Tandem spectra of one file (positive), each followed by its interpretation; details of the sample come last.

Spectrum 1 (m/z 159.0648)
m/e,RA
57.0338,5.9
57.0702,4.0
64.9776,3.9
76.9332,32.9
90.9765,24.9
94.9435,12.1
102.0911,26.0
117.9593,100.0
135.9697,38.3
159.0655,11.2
Likely inorganic or metal-containing ion. Elutes at 8.4 min.

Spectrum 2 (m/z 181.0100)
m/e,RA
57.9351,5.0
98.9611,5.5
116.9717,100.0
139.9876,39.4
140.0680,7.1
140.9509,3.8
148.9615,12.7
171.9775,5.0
Likely inorganic or metal-containing ion. Elutes at 8.2 min.

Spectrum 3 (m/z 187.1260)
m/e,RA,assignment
83.0856,27.7,C6H11+
88.0215,100.0,C3H6NS+
122.9643,12.6,
134.1178,6.5,
143.9568,7.0,
187.1247,53.3,C9H19N2S+ (precursor)
[M+H]+ of C9H18N2S; best candidate, uncertain: 3-cyclohexyl-1,1-dimethylthiourea, CN(C)C(=S)NC1CCCCC1. Elutes at 8.3 min.
Chance of each structure for C9H18N2S [M+H]+: 3-cyclohexyl-1,1-dimethylthiourea, CN(C)C(=S)NC1CCCCC1 (62%); something else (38%)

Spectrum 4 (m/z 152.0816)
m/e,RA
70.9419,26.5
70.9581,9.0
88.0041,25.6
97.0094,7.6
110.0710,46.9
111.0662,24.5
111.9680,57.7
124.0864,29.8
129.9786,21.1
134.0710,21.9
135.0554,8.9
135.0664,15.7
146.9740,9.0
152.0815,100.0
Ion formula probably C7H10N3O+. Elutes at 8.4 min.

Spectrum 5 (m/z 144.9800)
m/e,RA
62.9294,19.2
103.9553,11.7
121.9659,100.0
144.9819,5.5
Likely inorganic or metal-containing ion. This scan alone may not settle the call. Elutes at 8.5 min.

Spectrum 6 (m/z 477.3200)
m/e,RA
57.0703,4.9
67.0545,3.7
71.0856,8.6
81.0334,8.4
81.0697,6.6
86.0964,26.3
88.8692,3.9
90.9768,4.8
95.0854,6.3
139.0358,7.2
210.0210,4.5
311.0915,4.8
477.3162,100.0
Low-mass fragments fit 95.0854 C7H11+, 86.0964 C5H12N+, 81.0697 C6H9+, 81.0334 C5H5O+, 71.0856 C5H11+, 67.0545 C5H7+, 57.0703 C4H9+. No confident formula. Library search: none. Elutes at 8.4 min.

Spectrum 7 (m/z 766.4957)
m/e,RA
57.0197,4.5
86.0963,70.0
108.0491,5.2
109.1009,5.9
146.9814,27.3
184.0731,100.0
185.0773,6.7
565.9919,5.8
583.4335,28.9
Low-mass fragments fit 109.1009 C8H13+, 86.0963 C5H12N+. No confident formula. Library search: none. Elutes at 8.4 min.

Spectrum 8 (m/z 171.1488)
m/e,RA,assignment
72.0446,58.2,C3H6NO+
83.0854,14.6,C6H11+
89.0709,96.0,C3H9N2O+
116.9719,4.2,
130.9663,7.5,
148.9768,8.6,
171.1491,100.0,C9H19N2O+ (precursor)
Ion C9H19N2O+, likely [M+H]+ of C9H18N2O; structure open. Elutes at 8.6 min.
Chance of each structure for C9H18N2O [M+H]+: 3-Cyclohexyl-1,1-dimethylurea, CN(C)C(=O)NC1CCCCC1 (19%); something else (81%)

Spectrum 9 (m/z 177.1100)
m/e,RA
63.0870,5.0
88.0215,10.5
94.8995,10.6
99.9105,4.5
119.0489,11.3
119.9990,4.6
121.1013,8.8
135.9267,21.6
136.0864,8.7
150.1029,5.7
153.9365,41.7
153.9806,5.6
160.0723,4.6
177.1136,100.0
No confident formula. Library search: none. Elutes at 8.5 min.

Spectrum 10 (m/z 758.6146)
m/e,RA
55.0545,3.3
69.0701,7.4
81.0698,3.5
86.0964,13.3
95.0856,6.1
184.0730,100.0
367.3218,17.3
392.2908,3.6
Low-mass fragments fit 95.0856 C7H11+, 86.0964 C5H12N+, 69.0701 C5H9+. No confident formula. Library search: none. Elutes at 8.6 min.

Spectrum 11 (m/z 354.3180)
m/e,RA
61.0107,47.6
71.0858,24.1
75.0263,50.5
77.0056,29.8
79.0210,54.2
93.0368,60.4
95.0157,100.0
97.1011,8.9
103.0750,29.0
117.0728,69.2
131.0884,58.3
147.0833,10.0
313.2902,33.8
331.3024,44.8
Low-mass fragments fit 103.0750 C5H11O2+, 97.1011 C7H13+, 71.0858 C5H11+. No confident formula. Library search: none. Elutes at 8.6 min.

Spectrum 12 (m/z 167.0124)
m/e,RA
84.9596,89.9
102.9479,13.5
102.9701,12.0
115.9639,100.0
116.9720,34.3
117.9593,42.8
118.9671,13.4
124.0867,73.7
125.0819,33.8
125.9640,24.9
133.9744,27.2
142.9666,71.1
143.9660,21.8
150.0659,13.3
Likely inorganic or metal-containing ion. This scan alone may not settle the call. Elutes at 8.1 min.

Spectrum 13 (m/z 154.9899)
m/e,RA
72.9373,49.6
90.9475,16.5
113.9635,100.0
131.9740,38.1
Likely inorganic or metal-containing ion. Elutes at 8.6 min.

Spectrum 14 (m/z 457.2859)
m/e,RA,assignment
52.9653,3.5,
57.0704,7.4,C4H9+
153.1666,5.3,
289.0977,6.9,C16H18O3P+
345.1609,43.4,C20H26O3P+
398.0572,5.7,
401.2231,100.0,C24H34O3P+
402.2249,17.0,
457.2840,8.7,C28H42O3P+ (precursor)
Ion formula probably C28H42O3P+. Elutes at 8.6 min.
Chance of each structure for C28H41O3P [M+H]+: CC(C)(C)c1cc(C(C)(C)C)c2op(O)oc3c(C(C)(C)C)cc(C(C)(C)C)cc3c2c1 (27%); something else (73%)

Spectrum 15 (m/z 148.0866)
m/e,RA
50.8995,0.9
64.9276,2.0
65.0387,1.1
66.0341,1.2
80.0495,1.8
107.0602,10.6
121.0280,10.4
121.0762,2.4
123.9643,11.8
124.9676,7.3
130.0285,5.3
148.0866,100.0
Ion formula probably C8H10N3+. Elutes at 8.6 min.

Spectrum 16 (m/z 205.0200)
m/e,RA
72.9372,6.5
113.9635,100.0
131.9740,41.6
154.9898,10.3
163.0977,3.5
Likely inorganic or metal-containing ion. Elutes at 8.5 min.

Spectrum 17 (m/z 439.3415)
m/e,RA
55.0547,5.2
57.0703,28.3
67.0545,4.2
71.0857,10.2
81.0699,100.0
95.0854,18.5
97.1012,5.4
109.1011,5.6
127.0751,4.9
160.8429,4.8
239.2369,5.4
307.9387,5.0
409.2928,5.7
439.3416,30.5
Ranked ion formulas (unconfirmed): C26H47O5+, score 0.80; C27H43N4O+, score 0.19. Top candidate: [M+H]+ of C26H46O5. Assuming C26H47O5+: assigned ions: 409.2928 C24H41O5+, 239.2369 C16H31O+, 127.0751 C7H11O2+, 109.1011 C8H13+, 97.1012 C7H13+, 95.0854 C7H11+, 81.0699 C6H9+, 71.0857 C5H11+, 67.0545 C5H7+, 57.0703 C4H9+, 55.0547 C4H7+. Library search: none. Elutes at 8.6 min.

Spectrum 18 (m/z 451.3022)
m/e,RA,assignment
81.0697,8.0,C6H9+
123.1575,6.7,
139.0368,7.4,C5H8NaO3+
155.0105,14.5,
183.0416,16.1,
219.8180,6.6,
451.3008,100.0,C24H44NaO6+ (precursor)
Ion C24H44NaO6+, likely [M+Na]+ of C24H44O6; structure open. Elutes at 8.2 min.
Chance of each structure for C24H44O6 [M+Na]+: Sorbitan monooleate, CCCCCCCCC=CCCCCCCCC(=O)OCC(O)C1OCC(O)C1O (40%); something else (60%)

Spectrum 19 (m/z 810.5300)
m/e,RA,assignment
71.0731,5.5,
81.0700,5.6,C6H9+
86.0963,100.0,C5H12N+
95.0855,6.3,C7H11+
119.9695,5.7,
146.9813,74.9,
184.0732,94.6,C5H15NO4P+
225.9915,5.3,
627.4550,25.9,
646.9879,5.5,
Ion C44H77NO10P+, likely [M+H]+ of C44H76NO10P; structure open. Elutes at 8.5 min.
Chance of each structure: CCCCCCCCCCCCCCCC(=O)OCC(COP(=O)([O-])OCC[N+](C)(C)C)OC(=O)CCCC=CCC1C=CC(=O)C1=CC1OC1CCCCC as [M+H]+ (4%); CCCCCC=CC=CC(=O)CCCCCCCC(=O)OC(COC(=O)CCCCCCCCc1oc(CCC)c(C)c1C)COP(=O)(O)OCC[N+](C)(C)C as [M+H]+ (3%); CCC=CCC(O)C=CC=CCCCCCCCC(=O)OC(COC(=O)CCCCCCCCc1oc(CCC)c(C)c1C)COP(=O)(O)OCC[N+](C)(C)C as [M+H]+ (3%); CCC=CCC(O)C=CC=CCCCCCCCC(=O)OCC(COP(=O)(O)OCC[N+](C)(C)C)OC(=O)CCCCCCCCc1oc(CCC)c(C)c1C as [M+H]+ (3%); something else (87%)

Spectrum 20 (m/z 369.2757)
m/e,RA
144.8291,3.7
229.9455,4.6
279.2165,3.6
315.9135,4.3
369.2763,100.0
Composition C23H38NaO2+; not identified further. Another ion of the same compound would help confirm this. Elutes at 8.2 min.

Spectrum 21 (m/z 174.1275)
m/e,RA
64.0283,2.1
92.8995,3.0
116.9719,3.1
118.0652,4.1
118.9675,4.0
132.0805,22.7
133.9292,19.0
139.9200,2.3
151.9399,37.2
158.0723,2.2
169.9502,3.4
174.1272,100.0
Composition C12H16N+; not identified further. This scan alone may not settle the call. Elutes at 8.6 min.

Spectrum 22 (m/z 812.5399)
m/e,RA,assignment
67.0545,4.2,C5H7+
71.0732,7.2,
71.0857,5.9,C5H11+
81.0700,4.9,C6H9+
83.0855,3.7,
86.0964,100.0,C5H12N+
95.0851,4.2,C7H11+
109.1010,3.6,
124.9995,3.8,
146.9815,69.4,C2H5NaO4P+
184.0731,66.5,
629.4748,39.7,
630.4766,6.6,
753.4687,7.3,C39H71NaO10P+
Tentatively the lipid PC 34:2;O2 (C42H80NO10P, [M+Na]+). Elutes at 8.2 min.

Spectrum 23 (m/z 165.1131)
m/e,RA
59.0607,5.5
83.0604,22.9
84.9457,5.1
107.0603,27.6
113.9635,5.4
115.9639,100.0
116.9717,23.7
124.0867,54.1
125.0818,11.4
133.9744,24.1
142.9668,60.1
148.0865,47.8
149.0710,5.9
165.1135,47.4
Ion formula probably C8H13N4+. Elutes at 8.5 min.

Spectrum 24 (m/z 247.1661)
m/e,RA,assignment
57.0703,33.2,C4H9+
116.9331,3.3,
124.0867,100.0,C6H10N3+
135.1166,4.5,
148.9528,3.3,
149.0231,6.9,
163.1122,3.2,
165.1124,4.5,C8H13N4+
190.8118,3.9,
Ion formula probably C12H19N6+. Elutes at 8.6 min.

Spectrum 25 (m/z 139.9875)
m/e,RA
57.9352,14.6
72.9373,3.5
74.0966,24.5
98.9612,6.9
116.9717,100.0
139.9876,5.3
Probably not a sample metabolite as such: nickel adduct ion, NiC4H6N2+. Elutes at 8.4 min.

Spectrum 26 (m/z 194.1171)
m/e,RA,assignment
58.0655,18.7,C3H8N+
107.0489,3.3,C7H7O+
135.0438,58.6,C8H7O2+
136.0474,2.5,
194.1171,100.0,C11H16NO2+ (precursor)
[M]+ of C11H16NO2; best candidate, uncertain: (4-carboxyphenyl)methyl-trimethylazanium, C[N+](C)(C)Cc1ccc(C(=O)O)cc1. Elutes at 8.2 min.
Chance of each structure for C11H16NO2 [M]+: (4-carboxyphenyl)methyl-trimethylazanium, C[N+](C)(C)Cc1ccc(C(=O)O)cc1 (58%); (3-carboxyphenyl)methyl-trimethylazanium, C[N+](C)(C)Cc1cccc(C(=O)O)c1 (6%); something else (36%)

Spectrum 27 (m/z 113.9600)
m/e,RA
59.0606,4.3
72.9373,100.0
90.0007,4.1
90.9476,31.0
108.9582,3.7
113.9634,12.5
Likely inorganic or metal-containing ion. Elutes at 8.6 min.

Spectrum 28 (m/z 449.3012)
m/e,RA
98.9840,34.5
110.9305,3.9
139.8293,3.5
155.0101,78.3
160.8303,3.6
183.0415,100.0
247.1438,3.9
Ranked ion formulas (unconfirmed): C23H46O6P+, score 0.46. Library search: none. Elutes at 8.4 min.

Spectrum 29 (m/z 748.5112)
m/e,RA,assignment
57.0702,8.9,C4H9+
67.0544,7.5,C5H7+
71.0858,31.7,C5H11+
81.0702,8.7,C6H9+
85.1014,8.0,C6H13+
93.0699,8.1,C7H9+
95.0853,13.7,C7H11+
97.1013,7.3,C7H13+
109.1009,14.0,C8H13+
184.0728,100.0,C5H15NO4P+
185.0775,7.3,
277.2149,30.0,C18H29O2+
589.4796,25.7,C37H65O5+
611.9393,8.0,
Ion formula probably C39H75NO10P+. Elutes at 8.1 min.

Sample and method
Species: Mus musculus
Acquired on: Q Exactive
Preparation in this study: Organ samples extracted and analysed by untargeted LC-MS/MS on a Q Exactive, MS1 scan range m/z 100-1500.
Run details: sex: female; material: lung
Project: ABX 3D Mouse Plates 22-28
